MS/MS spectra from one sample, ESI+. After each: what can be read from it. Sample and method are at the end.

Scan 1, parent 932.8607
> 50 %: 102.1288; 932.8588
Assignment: Ion formula C59H114NO6+; adduct and structure open. Class: Glycerolipids. This scan alone may not settle the call. RT 10.4 min.

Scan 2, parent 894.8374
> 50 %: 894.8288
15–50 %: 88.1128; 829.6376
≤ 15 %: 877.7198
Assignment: Ion formula probably C56H110NO6+. The selected precursor is its M+2 isotope peak. RT 10.6 min.

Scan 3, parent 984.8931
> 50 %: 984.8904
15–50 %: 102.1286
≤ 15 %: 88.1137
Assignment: Ion formula probably C63H118NO6+. Class: Glycerolipids. RT 10.6 min.

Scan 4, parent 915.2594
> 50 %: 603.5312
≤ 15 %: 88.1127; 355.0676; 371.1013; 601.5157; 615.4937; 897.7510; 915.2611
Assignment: Reads as siloxane background ion. This scan alone may not settle the call. RT 10.0 min.

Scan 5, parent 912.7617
> 50 %: 601.5172 [C39H69O4+]; 912.7615 [C57H102NO7+ (precursor)]
15–50 %: 603.5333 [C39H71O4+]; 895.7368 [C57H99O7+ (NH3 lost)]
≤ 15 %: 613.4756
Assignment: Ion formula probably C57H102NO7+. RT 9.9 min.

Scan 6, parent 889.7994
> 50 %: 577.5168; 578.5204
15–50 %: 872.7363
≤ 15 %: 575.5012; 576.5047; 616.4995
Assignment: Ion formula probably C56H106NO6+. The selected precursor is its M+1 isotope peak. RT 10.0 min.

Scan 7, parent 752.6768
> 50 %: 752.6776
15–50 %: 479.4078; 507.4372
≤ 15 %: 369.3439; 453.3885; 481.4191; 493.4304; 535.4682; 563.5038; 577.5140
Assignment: Ion formula probably C46H90NO6+. This scan alone may not settle the call. RT 9.7 min.

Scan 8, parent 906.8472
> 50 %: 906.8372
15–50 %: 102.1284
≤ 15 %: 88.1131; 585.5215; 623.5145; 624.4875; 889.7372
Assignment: Ion formula probably C57H112NO6+. RT 10.4 min.

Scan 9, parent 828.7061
> 50 %: 828.6975
≤ 15 %: 528.4118; 531.4453; 533.4566; 543.4478; 557.4761; 559.4836; 575.4943; 599.4961; 811.6721
Assignment: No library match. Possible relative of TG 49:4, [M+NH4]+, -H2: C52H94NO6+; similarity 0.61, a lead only. Formula: undetermined. RT 9.7 min.

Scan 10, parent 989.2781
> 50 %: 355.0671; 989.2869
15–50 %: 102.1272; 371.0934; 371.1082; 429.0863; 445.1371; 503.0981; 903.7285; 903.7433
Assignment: Reads as siloxane background ion. This scan alone may not settle the call. RT 10.3 min.

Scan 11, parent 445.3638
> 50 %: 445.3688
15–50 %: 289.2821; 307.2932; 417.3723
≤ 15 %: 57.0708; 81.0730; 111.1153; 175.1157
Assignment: Ion formula probably C29H49O3+. This scan alone may not settle the call. RT 10.4 min.

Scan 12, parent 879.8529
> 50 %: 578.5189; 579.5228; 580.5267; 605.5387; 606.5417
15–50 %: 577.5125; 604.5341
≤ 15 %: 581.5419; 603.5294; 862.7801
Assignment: Ion formula probably C56H112NO5+. The selected precursor is its M+1 isotope peak. RT 10.7 min.

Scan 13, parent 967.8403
> 50 %: 967.8461 [C61H111N2O6+ (precursor)]
15–50 %: 589.5244; 591.5305 [C33H71N2O6+]; 601.5177; 882.7494 [C56H100NO6+ (C5H11N lost)]
≤ 15 %: 575.5286; 589.4930 [C36H65N2O4+]; 923.6758; 931.7264; 950.6988
Assignment: Ion formula probably C61H111N2O6+. Another ion of the same compound would help confirm this. RT 10.6 min.

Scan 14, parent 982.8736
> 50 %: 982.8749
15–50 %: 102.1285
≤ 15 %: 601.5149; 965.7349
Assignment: Ion formula probably C63H116NO6+. This scan alone may not settle the call. RT 10.3 min.

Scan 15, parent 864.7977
> 50 %: 577.5172 [C37H69O4+]; 864.7921
15–50 %: 88.1138; 551.5005 [C35H67O4+]; 575.5009; 605.5451
≤ 15 %: 549.4882 [C35H65O4+]; 565.4932; 591.4968; 847.7004
Assignment: Ion formula C54H106NO6+; adduct and structure open. Class: Glycerolipids. This scan alone may not settle the call. RT 10.1 min.

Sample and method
Run type: pooled QC
Project: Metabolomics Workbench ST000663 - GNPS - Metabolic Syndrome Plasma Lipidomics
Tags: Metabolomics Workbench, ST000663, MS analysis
